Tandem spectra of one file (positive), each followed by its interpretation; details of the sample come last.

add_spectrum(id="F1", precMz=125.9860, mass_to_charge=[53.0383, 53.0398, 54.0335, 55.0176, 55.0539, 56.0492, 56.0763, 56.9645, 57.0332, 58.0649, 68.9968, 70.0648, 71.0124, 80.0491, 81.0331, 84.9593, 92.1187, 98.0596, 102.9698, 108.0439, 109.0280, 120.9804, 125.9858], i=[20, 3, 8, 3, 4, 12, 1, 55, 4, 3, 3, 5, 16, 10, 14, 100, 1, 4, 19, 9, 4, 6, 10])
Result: Likely calcium adduct ion: CaC3H4NO2+. (p = 0.65) The spectrum may be mixed. It comes off at 767 s. Collision energy 35.

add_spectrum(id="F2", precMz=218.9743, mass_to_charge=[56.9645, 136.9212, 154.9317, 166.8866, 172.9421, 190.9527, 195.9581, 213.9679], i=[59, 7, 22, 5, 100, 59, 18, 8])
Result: Reads as inorganic or metal-containing ion. (p = 0.80). It comes off at 768 s. Collision energy 35.

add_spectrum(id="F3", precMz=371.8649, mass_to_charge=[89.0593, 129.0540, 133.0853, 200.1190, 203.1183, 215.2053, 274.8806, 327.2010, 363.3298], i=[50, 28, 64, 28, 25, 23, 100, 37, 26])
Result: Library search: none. Formula: undetermined. The spectrum may be mixed. It comes off at 768 s. Collision energy 35.

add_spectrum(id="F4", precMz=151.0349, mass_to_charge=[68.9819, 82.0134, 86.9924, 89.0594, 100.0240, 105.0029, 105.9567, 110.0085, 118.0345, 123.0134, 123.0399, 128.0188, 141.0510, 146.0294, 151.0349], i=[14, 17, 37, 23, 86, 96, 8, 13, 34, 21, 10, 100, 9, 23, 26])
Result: Likely magnesium adduct ion: MgC5H7N2O2+. (p = 0.79) The spectrum may be mixed. It comes off at 768 s. Collision energy 35.

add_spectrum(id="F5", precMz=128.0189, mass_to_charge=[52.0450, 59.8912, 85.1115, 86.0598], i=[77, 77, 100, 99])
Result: Likely magnesium adduct ion: MgC3H6NO3+. This scan alone may not settle the call. (p = 0.70). It comes off at 768 s. Collision energy 35.

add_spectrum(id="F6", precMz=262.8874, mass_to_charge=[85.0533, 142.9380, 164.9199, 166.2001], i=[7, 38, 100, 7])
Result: Reads as inorganic or metal-containing ion. (p = 0.65). It comes off at 769 s. Collision energy 35.

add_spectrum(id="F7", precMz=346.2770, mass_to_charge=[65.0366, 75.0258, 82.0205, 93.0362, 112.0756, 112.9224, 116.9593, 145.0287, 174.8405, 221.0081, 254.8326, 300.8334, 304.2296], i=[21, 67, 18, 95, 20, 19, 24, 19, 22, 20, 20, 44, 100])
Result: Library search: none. Ranked ion formulas (unconfirmed): C19H40NO2S+, score 0.10. Mass differences fit C3H6 to 304.2296. It comes off at 769 s. Collision energy 35.

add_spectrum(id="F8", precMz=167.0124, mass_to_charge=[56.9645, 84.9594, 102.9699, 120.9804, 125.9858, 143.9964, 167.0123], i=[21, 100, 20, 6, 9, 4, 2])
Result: Reads as inorganic or metal-containing ion. (p = 0.80). It comes off at 769 s. Collision energy 35.

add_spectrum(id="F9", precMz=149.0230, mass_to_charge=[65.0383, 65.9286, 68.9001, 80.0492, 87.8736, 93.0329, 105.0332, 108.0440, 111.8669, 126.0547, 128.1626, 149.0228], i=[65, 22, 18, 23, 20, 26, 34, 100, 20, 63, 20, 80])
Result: Tentative composition C8H5O3+. Much of the strong signal is not assigned to this ion. The spectrum may be mixed. It comes off at 769 s. Collision energy 35.

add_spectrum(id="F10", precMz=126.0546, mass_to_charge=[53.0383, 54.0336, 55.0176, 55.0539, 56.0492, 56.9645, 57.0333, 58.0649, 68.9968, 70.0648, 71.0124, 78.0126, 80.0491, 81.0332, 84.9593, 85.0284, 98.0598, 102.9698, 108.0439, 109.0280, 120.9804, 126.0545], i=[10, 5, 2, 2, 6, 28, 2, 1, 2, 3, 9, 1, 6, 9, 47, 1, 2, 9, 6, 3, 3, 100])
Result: Likely formula C6H7NO2 ([M+H]+, ion C6H8NO2+). It comes off at 770 s. Collision energy 35.

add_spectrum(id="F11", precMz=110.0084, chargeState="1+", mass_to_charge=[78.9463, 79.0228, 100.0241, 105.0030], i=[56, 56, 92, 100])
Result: Likely magnesium adduct ion: MgC3H4NO2+. This scan alone may not settle the call. (p = 0.94). It comes off at 770 s. Collision energy 35.

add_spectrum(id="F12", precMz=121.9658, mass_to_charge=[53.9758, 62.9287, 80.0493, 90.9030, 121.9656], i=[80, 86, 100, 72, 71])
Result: Reads as inorganic or metal-containing ion. (p = 0.65). It comes off at 770 s. Collision energy 35.

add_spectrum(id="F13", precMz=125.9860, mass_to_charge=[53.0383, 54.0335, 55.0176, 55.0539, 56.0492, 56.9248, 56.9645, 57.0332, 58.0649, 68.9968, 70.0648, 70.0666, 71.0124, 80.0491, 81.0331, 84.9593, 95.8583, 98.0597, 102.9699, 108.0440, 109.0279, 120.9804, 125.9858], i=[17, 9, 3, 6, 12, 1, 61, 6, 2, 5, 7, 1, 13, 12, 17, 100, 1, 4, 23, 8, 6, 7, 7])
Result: Likely calcium adduct ion: CaC3H4NO2+. (p = 0.65) The spectrum may be mixed. It comes off at 770 s. Collision energy 35.

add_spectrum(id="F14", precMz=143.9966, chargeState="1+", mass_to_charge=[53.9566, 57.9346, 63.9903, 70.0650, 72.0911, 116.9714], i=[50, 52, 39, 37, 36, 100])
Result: Reads as inorganic or metal-containing ion. This scan alone may not settle the call. (p = 0.78). It comes off at 770 s. Collision energy 35.

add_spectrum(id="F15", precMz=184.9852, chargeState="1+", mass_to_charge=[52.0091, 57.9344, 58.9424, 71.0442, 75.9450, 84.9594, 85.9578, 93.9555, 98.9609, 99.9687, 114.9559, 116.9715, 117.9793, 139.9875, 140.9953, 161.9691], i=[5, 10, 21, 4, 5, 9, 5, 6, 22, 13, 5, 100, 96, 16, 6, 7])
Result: Reads as inorganic or metal-containing ion. (p = 0.80). It comes off at 770 s. Collision energy 35.

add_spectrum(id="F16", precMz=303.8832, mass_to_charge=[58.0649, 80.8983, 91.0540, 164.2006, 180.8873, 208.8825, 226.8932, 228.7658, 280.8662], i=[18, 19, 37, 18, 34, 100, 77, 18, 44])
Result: Reads as inorganic or metal-containing ion. (p = 0.80). It comes off at 771 s. Collision energy 35.

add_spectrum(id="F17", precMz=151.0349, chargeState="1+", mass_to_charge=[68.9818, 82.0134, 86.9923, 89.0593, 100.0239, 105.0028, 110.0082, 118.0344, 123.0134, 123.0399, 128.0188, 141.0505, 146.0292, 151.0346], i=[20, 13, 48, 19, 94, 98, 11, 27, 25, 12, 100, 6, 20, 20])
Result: Likely magnesium adduct ion: MgC5H7N2O2+. (p = 0.79). It comes off at 771 s. Collision energy 35.

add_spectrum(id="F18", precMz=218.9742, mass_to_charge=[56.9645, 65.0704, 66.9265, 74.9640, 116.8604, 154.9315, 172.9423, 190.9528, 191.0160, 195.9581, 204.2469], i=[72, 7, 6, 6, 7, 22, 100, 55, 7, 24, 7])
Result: Reads as inorganic or metal-containing ion. (p = 0.80). It comes off at 771 s. Collision energy 35.

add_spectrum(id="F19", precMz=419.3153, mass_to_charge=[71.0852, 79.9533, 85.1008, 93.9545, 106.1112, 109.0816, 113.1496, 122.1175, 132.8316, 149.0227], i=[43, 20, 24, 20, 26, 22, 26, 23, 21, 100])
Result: Likely formula C26H42O4 ([M+H]+, ion C26H43O4+). Likely class: Benzene and substituted derivatives. (p = 0.74). It comes off at 771 s. Collision energy 35.
Possible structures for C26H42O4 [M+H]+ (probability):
- Diisononyl phthalate, CC(C)CCCCCCOC(=O)c1ccccc1C(=O)OCCCCCCC(C)C: 30%
- not listed: 70%
Peaks:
- 71.0852: C5H11+
- 85.1008: C6H13+
- 149.0227: C8H5O3+

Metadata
Organism: Homo sapiens
MS platform: Obitrap ID-X Tribrid
Study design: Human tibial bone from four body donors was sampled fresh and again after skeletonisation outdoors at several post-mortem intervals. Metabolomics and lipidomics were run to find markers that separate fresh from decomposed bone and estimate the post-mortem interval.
Time: 2-10 days (fresh, pre-placement)
Clinical group: deceased body donor
Material: tibial bone
Method: HILIC, positive ESI, metabolomics
Decomposition stage: Fresh
Data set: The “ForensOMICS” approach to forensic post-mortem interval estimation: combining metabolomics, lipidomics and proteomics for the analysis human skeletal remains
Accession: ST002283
